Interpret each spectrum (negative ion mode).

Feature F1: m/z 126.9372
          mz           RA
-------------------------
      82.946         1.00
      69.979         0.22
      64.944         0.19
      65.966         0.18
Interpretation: Likely inorganic or metal-containing ion. tR 6.9 min. Energy setting: 53.

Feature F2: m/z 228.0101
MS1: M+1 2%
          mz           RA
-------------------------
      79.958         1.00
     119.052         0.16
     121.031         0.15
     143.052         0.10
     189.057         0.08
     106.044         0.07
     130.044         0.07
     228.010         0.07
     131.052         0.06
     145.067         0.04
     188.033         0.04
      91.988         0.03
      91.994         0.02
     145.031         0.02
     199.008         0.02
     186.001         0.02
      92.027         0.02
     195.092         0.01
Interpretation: Formula candidates: C5H11NO5PS- 0.08. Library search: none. tR 7.1 min. Energy setting: 53.

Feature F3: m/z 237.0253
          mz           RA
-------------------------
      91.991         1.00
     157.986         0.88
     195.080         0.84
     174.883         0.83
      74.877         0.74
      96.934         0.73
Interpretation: Likely inorganic or metal-containing ion. tR 7.0 min. Energy setting: 53.

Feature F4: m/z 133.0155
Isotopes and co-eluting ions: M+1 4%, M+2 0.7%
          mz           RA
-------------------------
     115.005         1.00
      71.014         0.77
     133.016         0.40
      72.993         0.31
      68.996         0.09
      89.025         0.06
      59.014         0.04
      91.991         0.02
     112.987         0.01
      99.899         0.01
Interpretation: Ion formula probably C5HN4O-. A better scan would help confirm this. tR 7.1 min. Energy setting: 53.

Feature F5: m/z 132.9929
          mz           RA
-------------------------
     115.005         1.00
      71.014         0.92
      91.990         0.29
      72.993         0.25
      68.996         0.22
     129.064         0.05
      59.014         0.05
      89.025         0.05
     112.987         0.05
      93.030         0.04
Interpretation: Low-mass fragments fit 71.014 C3H3O2-. Formula: undetermined. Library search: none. The spectrum may be mixed. tR 6.7 min. Energy setting: 53.

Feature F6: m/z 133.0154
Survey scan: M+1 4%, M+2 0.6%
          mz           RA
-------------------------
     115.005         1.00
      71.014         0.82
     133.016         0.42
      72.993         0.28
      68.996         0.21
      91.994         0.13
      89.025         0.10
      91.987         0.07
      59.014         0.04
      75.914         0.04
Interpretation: Ion formula probably C5HN4O-. A better scan would help confirm this. tR 6.8 min. Energy setting: 53.

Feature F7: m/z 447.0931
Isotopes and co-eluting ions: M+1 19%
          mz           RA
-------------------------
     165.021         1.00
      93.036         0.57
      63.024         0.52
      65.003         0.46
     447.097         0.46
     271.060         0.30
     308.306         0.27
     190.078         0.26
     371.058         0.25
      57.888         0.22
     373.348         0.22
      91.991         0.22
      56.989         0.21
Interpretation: Ion formula probably C21H19O11-. tR 6.6 min. Energy setting: 53.

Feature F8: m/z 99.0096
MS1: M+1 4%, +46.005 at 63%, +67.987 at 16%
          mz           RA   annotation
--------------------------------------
      71.014         1.00 C3H3O2- (loss of CO)
      91.992         0.20
      63.566         0.18
Interpretation: Ion formula probably C4H3O3-. tR 7.1 min. Energy setting: 53.

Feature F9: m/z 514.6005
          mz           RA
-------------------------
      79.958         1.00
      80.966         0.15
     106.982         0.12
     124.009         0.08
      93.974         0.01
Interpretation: Likely inorganic or metal-containing ion. The spectrum may be mixed. tR 7.0 min. Energy setting: 53.

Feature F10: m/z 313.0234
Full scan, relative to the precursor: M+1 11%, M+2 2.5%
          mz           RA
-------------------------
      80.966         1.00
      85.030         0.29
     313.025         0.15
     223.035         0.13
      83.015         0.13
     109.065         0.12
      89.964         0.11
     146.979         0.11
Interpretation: Formula candidates: C9H13O10S- 0.22. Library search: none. tR 7.1 min. Energy setting: 53.

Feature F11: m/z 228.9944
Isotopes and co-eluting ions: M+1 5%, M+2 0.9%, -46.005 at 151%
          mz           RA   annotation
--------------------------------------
      68.996         1.00 CF3- (loss of C3H3F3O4)
     112.987         0.27
     182.989         0.07 C3HF6O2- (loss of CH2O2)
Interpretation: Ion formula probably C4H3F6O4-. tR 7.0 min. Energy setting: 53.

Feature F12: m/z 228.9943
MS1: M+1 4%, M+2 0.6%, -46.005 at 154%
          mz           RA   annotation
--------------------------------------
      68.996         1.00 CF3- (loss of C3H3F3O4)
     112.987         0.29
     182.989         0.08 C3HF6O2- (loss of CH2O2)
Interpretation: Ion formula probably C4H3F6O4-. tR 6.6 min. Energy setting: 53.

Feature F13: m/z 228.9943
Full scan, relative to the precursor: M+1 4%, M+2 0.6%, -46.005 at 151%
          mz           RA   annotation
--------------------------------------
      68.996         1.00 CF3- (loss of C3H3F3O4)
      70.000         0.29
     112.987         0.22
     113.991         0.21
      60.083         0.09
Interpretation: Composition C4H3F6O4-; not identified further. Class: Organooxygen compounds. A better scan would help confirm this. tR 6.6 min. Energy setting: 53.

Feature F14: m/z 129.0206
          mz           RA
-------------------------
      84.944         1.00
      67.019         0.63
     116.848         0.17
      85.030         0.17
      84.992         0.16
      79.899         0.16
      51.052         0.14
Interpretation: Ion formula probably C5H5O4-. Much of the strong signal is not assigned to this ion. The spectrum may be mixed. tR 7.1 min. Energy setting: 53.

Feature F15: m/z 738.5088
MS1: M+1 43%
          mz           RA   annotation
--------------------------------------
      78.959         1.00       O3P-
     738.512         0.34 C41H73NO8P- (precursor)
     255.233         0.13  C16H31O2-
      62.964         0.05
     167.869         0.04
     122.002         0.04  C2H5NO3P-
     353.133         0.04
     183.197         0.04
     278.762         0.03
     389.316         0.03
      91.993         0.03
Interpretation: Ion formula probably C41H73NO8P-. A better scan would help confirm this. tR 6.6 min. Energy setting: 53.

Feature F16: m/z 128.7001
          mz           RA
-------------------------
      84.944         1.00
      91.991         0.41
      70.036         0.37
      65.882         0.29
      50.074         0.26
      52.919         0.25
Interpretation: Likely inorganic or metal-containing ion. A better scan would help confirm this. The spectrum may be mixed. tR 7.0 min. Energy setting: 53.

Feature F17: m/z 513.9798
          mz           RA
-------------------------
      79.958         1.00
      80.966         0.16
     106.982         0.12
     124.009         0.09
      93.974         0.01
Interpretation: Likely inorganic or metal-containing ion. The spectrum may be mixed. tR 7.0 min. Energy setting: 53.

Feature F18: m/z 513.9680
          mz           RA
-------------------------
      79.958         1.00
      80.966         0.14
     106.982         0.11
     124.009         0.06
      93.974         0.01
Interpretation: Likely inorganic or metal-containing ion. The spectrum may be mixed. tR 7.1 min. Energy setting: 53.

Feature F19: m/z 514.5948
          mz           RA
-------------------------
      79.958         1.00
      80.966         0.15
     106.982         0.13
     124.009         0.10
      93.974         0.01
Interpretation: Likely inorganic or metal-containing ion. The spectrum may be mixed. tR 6.9 min. Energy setting: 53.

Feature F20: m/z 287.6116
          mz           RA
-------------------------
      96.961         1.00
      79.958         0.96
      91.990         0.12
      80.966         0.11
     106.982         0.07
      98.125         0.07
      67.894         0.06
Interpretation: Likely inorganic or metal-containing ion. tR 7.0 min. Energy setting: 53.

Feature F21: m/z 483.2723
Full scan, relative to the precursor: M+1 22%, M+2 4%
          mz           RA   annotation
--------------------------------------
      78.959         1.00       O3P-
     483.274         0.35 C22H44O9P- (precursor)
     255.234         0.33  C16H31O2-
      91.993         0.16
     152.997         0.12
     308.131         0.05
      88.044         0.05
     431.054         0.05
     145.025         0.04
Interpretation: A weak lead: LPG 16:0, C22H45O9P, [M-H]-. tR 6.6 min. Energy setting: 53.

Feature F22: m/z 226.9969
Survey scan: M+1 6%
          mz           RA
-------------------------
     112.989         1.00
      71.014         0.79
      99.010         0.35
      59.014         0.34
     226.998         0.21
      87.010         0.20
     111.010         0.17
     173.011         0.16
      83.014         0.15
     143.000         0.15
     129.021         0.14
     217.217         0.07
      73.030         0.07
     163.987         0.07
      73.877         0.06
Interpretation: Losses from the precursor: H3PO4 to 129.021. Low-mass fragments fit 73.030 C3H5O2-, 71.014 C3H3O2-, 59.014 C2H3O2-. Formula: undetermined. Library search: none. tR 7.1 min. Energy setting: 53.

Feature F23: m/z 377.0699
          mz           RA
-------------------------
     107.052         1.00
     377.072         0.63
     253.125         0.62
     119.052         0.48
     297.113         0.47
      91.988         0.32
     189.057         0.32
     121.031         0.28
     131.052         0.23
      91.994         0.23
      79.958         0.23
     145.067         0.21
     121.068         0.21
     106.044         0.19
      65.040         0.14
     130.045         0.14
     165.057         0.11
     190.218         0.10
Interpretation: Ion C18H17O7S-, likely [M-H]- of C18H18O7S; structure open. tR 7.1 min. Energy setting: 53.

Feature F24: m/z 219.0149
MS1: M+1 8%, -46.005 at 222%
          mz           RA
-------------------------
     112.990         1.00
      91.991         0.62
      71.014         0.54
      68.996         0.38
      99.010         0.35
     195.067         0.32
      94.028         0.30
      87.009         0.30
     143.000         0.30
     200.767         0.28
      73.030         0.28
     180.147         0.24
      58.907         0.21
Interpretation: Ion formula probably C7H7O8-. Much of the strong signal is not assigned to this ion. tR 7.2 min. Energy setting: 53.

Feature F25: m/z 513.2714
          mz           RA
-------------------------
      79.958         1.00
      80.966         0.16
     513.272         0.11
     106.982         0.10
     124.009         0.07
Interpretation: Ion formula probably C26H42NO7S-. What was isolated is the M+1 isotope of that ion. tR 7.0 min. Energy setting: 53.

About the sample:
Acquired on: Thermo Q Exactive Orbitrap
Study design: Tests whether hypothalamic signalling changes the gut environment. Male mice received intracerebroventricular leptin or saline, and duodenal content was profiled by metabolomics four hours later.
Run type: pooled QC
Sample metadata: material: Duodenum; sample source: Quality Control; chromatography: HILIC; Merck SeQuant ZIC-HILIC (150 x 2.1 mm, 5 µm)
Title: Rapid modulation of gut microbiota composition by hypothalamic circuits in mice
